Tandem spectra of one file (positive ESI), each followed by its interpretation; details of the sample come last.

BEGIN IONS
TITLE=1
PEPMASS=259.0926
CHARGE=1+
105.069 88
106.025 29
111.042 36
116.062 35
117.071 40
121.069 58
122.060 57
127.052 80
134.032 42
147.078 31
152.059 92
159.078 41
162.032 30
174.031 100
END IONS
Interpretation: By mass alone: 117.071 C9H9+. Formula: undetermined. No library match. It comes off at 5.8 min.

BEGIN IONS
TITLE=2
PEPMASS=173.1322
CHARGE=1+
103.054 5 C8H7+
105.069 10 C8H9+
115.053 32 C9H7+
117.070 4 C9H9+
119.085 11 C9H11+
127.052 6
128.060 100
129.068 26 C10H9+
130.079 7
141.070 8
143.085 33 C11H11+
157.100 7 C12H13+
END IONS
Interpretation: Tentative composition C13H17+. Estimated probability 0.80. It comes off at 6.2 min.

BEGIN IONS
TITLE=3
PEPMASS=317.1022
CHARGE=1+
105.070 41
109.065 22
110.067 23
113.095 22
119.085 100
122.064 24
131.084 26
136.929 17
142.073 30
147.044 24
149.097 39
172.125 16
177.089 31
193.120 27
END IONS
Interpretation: By mass alone: 119.085 C9H11+, 105.070 C8H9+. Formula: undetermined. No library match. It comes off at 5.9 min.

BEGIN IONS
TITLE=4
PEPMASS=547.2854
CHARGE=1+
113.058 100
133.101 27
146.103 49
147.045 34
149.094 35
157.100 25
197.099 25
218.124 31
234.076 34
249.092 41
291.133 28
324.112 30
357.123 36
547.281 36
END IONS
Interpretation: By mass alone: 133.101 C10H13+. Formula: undetermined. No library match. It comes off at 6.0 min.

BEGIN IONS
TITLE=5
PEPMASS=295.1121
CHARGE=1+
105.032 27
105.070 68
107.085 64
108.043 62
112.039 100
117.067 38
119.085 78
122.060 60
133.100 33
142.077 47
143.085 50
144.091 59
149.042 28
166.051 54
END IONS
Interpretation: By mass alone: 143.085 C11H11+, 133.100 C10H13+, 119.085 C9H11+, 107.085 C8H11+, 105.070 C8H9+. Formula: undetermined. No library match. It comes off at 5.8 min.

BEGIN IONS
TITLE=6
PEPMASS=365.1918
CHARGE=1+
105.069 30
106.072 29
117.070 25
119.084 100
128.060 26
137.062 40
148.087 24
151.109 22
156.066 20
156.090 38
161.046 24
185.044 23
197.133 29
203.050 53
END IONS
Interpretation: By mass alone: 117.070 C9H9+, 105.069 C8H9+. Formula: undetermined. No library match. It comes off at 5.9 min.

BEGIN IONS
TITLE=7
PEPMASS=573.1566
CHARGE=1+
107.085 16 C8H11+
121.061 16 C6H10NaO+
137.058 15
147.043 27 C9H7O2+
147.082 14
153.088 12 C7H14NaO2+
162.066 22
173.132 12 C13H17+
175.076 27 C11H11O2+
177.100 16
193.125 14
203.053 100
229.046 21 C11H10NaO4+
247.055 18
END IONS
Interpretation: Tentative composition C26H30NaO13+. Estimated probability 0.52. It comes off at 6.0 min.

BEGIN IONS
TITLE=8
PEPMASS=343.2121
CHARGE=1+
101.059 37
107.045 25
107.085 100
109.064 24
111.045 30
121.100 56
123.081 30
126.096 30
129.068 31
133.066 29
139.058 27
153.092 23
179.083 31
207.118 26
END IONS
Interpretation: By mass alone: 153.092 C9H13O2+. Formula: undetermined. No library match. It comes off at 5.9 min.

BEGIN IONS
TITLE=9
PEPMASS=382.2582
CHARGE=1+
104.105 10
110.096 10 C7H12N+
118.083 10
122.060 14 C7H8NO+
123.070 22
136.074 29
137.082 12
179.131 39
192.139 15 C12H18NO+
218.149 10
229.124 14
262.216 37 C17H28NO+
290.210 100 C18H28NO2+
308.222 24 C18H30NO3+
END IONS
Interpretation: Tentative composition C21H36NO5+. Estimated probability 0.78. It comes off at 5.9 min.

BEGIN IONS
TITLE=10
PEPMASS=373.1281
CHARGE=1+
103.052 8
107.047 16 C7H7O+
119.049 30 C8H7O+
121.064 23 C8H9O+
123.044 24 C7H7O2+
124.050 13
125.060 9 C7H9O2+
135.043 24 C8H7O2+
145.140 9
146.036 16
147.043 10 C9H7O2+
151.038 100 C8H7O3+
177.057 9
207.048 9 C7H11O7+
END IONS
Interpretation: Ion C20H21O7+, likely [M+H]+ of C20H20O7; structure open. Estimated probability 0.79. It comes off at 5.9 min.

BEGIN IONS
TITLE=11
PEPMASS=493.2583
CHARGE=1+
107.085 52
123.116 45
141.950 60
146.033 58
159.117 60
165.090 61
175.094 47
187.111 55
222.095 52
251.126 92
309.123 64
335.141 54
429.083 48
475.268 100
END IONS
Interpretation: By mass alone: 159.117 C12H15+, 123.116 C9H15+. Formula: undetermined. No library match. It comes off at 5.8 min.

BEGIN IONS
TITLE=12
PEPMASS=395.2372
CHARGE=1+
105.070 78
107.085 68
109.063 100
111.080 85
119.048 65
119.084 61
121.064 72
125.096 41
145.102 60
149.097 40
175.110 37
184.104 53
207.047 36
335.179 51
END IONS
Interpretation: By mass alone: 145.102 C11H13+, 105.070 C8H9+. Formula: undetermined. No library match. It comes off at 6.1 min.

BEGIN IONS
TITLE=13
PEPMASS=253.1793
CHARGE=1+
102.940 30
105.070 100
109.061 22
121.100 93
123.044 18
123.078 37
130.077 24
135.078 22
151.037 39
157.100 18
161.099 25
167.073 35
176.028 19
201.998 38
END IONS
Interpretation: Tentative composition C15H25O3+. Some main peaks are unassigned, so the spectrum may be mixed. It comes off at 6.0 min.

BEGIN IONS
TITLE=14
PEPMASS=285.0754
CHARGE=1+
115.054 19 C9H7+
128.060 31
139.054 30 C11H7+
141.070 35 C11H9+
167.046 28
181.065 46 C13H9O+
183.046 27
184.050 100
195.042 24 C13H7O2+
212.047 42
213.057 18
214.061 29
224.046 42
225.051 20
END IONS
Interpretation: Ion C16H13O5+, likely [M+H]+ of C16H12O5; structure open. Estimated probability 0.89. It comes off at 5.8 min.

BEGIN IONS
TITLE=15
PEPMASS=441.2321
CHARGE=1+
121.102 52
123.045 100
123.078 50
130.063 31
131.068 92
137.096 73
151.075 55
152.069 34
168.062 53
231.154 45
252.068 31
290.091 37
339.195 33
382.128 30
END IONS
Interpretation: By mass alone: 123.045 C7H7O2+, 121.102 C9H13+. Formula: undetermined. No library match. It comes off at 5.8 min.

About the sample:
Organism or sample type: Oldenlandia diffusa
Acquired on: 6545 Q-TOF LC/MS
Preparation in this study: 50% ethanol extract; LC-Q-TOF (Agilent 6545), positive ion mode, data-dependent acquisition.
Material: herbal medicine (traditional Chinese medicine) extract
Extract: 50% ethanol
Data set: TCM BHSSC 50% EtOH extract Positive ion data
Keywords: TCM, 50% EtOH extract
